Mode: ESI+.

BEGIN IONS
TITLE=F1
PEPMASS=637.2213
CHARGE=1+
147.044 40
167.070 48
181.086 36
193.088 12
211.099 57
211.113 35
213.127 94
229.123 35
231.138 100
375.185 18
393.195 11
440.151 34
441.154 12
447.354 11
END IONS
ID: Formula: undetermined. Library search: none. It comes off at 3.5 min.

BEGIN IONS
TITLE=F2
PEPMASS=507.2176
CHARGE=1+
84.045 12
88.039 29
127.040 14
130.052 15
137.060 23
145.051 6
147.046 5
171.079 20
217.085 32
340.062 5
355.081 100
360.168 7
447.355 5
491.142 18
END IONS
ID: Fragments with one fitting formula: 88.039 C3H6NO2+, 84.045 C4H6NO+. Formula: undetermined. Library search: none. It comes off at 3.5 min.

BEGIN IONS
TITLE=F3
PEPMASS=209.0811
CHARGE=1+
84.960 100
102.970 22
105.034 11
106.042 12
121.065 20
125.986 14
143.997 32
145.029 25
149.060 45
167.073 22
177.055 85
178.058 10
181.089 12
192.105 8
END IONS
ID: Composition C11H13O4+; not identified further. It comes off at 3.5 min.

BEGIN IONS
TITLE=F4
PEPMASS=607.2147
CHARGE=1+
89.061 4 C4H9O2+
131.050 3
133.088 4
140.069 9
147.046 19
177.057 5
199.132 4
410.134 37 C21H23NaO7+•
411.143 4
478.323 4
607.213 100 C31H36NaO11+ precursor
END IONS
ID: C31H36NaO11+; most likely C31H36O11 as [M+Na]+. No structure assigned. This scan alone may not settle the call. It comes off at 3.5 min.
Candidates for C31H36O11 [M+Na]+, with the chance of each: Hedyotol C, COc1cc(C(O)C(CO)Oc2c(OC)cc(C3OCC4C(c5ccc(O)c(OC)c5)OCC34)cc2OC)ccc1O, p=0.21; buddlenol B, COc1cc(C(O)C(CO)Oc2c(OC)cc(C3Oc4c(OC)cc(C=CCO)cc4C3CO)cc2OC)ccc1O, p=0.10; COc1ccc(C(O)C(CO)Oc2c(OC)cc(C3OCC4C(c5ccc(O)c(OC)c5)OCC34)cc2OC)cc1O, p=0.04; something else, p=0.65

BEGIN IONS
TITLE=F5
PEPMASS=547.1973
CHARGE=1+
107.049 7 C7H7O+
119.049 12 C8H7O+
147.044 100 C9H7O2+
148.047 10
167.073 10
229.087 7 C14H13O3+
231.106 8
291.100 5 C19H15O3+
319.101 5 C13H19O9+
323.133 4
351.122 7 C21H19O5+ loss of C10H12O4
368.125 7
383.149 44 C22H23O6+ loss of C9H8O3
384.152 12
END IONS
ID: C31H31O9+; most likely C31H30O9 as [M+H]+. No structure assigned. It comes off at 3.5 min.

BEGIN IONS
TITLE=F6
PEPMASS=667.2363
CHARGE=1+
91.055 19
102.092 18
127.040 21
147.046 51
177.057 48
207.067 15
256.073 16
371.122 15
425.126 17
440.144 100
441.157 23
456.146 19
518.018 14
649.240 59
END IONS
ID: Composition C33H40NaO13+; not identified further. This scan alone may not settle the call. It comes off at 3.5 min.

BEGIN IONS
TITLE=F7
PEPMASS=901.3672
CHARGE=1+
109.029 7 C6H5O2+
122.095 6
127.040 7 C6H7O3+
139.144 6
140.070 8
147.046 27
177.057 13 C13H7N+•
207.068 14 C14H9NO+•
213.130 12
449.276 7
567.236 7
772.016 8
901.363 100 C48H54N4NaO12+ precursor
END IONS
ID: Best ion formula, uncertain: C48H54N4NaO12+. Another ion of the same compound would help confirm this. It comes off at 3.5 min.

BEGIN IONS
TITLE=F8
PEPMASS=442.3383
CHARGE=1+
89.060 2
99.081 5 C6H11O+
101.097 3
115.075 7 C6H11O2+
117.091 100 C6H13O2+
118.094 9
133.066 3
175.133 40 C9H19O3+
176.137 5
233.175 11 C12H25O4+
251.185 5 C12H27O5+ loss of C9H21NO3
425.310 10 C21H45O8+ loss of NH3
END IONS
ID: [M+NH4]+ of C21H44O8, probably PPG (7), CC(O)COC(C)COC(C)COC(C)COC(C)COC(C)COC(C)CO. Class: Organooxygen compounds. It comes off at 3.5 min.
Candidates for C21H44O8 [M+NH4]+, with the chance of each: PPG (7), CC(O)COC(C)COC(C)COC(C)COC(C)COC(C)COC(C)CO, p=0.76; CC(O)COCC(C)OCC(C)OCC(C)OCC(C)OCC(C)OCC(C)O, p=0.04; something else, p=0.20

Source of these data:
Species: Zea mays with Bacillus subtilis
MS platform: Q-Exactive
Preparation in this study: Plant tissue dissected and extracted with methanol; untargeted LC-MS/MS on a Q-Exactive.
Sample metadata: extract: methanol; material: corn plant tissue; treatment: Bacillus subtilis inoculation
Dataset: Corn-Bacillus Interaction V
Repository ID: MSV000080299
